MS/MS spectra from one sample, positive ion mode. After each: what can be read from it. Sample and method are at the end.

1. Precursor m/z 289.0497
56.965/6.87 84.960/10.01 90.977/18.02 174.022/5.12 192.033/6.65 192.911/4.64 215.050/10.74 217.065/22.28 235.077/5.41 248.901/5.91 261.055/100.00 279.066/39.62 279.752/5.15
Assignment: Losses from the precursor: CO to 261.055, C2H2O3 to 215.050. tR 43 s.

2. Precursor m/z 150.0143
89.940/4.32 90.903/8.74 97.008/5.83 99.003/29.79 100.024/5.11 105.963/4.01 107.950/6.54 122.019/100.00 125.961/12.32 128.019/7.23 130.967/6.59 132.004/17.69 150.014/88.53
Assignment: Losses from the precursor: H2O to 132.004, CO to 122.019. tR 53 s.

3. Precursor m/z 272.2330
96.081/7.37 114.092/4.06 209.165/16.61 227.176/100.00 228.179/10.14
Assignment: Losses from the precursor: C2H7N to 227.176. Formula candidates: C14H30N3O2+, score 0.59. The first would be C14H29N3O2 as [M+H]+. If C14H30N3O2+: fragment formulas: 227.176 C12H23N2O2+, 209.165 C12H21N2O+, 114.092 C6H12NO+, 96.081 C6H10N+. tR 55 s.

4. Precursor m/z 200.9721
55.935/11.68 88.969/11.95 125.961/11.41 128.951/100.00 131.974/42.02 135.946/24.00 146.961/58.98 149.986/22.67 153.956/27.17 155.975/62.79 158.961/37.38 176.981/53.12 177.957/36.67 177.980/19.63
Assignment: Losses from the precursor: C2H2O to 158.961. tR 48 s.

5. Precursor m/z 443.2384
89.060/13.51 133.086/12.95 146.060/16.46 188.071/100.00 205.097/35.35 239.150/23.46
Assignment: Fragments with one fitting formula: 133.086 C6H13O3+, 89.060 C4H9O2+. tR 43 s.

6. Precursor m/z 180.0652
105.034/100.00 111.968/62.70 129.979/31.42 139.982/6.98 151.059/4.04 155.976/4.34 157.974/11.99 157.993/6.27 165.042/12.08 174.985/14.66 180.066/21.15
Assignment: Likely Hippuric acid, O=C(O)CNC(=O)c1ccccc1 (C9H9NO3, [M+H]+). tR 92 s.

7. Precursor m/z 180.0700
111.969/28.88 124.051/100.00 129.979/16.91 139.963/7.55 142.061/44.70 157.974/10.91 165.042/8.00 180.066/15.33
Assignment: No annotation. tR 53 s.

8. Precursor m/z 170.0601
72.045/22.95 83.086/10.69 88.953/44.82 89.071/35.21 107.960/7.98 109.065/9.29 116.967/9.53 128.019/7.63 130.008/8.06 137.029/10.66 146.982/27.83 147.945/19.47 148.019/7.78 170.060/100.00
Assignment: Ion formula probably C11H8NO+. Possibly formed in the source. Some main peaks are unassigned, so the spectrum may be mixed. tR 42 s.

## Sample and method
Source: Homo sapiens
Mass spectrometer: Q Exactive
Preparation in this study: DDA LC-MS/MS on Q Exactive; plasma (NIST SRM 1950) alone or spiked with PEG or swab extract.
Study design: Evaluation dataset for a computational Kendrick mass filter that removes oligomer (polymer) ions from mass spectra. Runs include plasma reference material, plasma spiked with polyethylene glycol or swab extract, and the polymer and swab extract alone.
Treatment: spiked with polyethylene glycol
Material: plasma (NIST SRM 1950)
Method: DDA, Q Exactive
Study: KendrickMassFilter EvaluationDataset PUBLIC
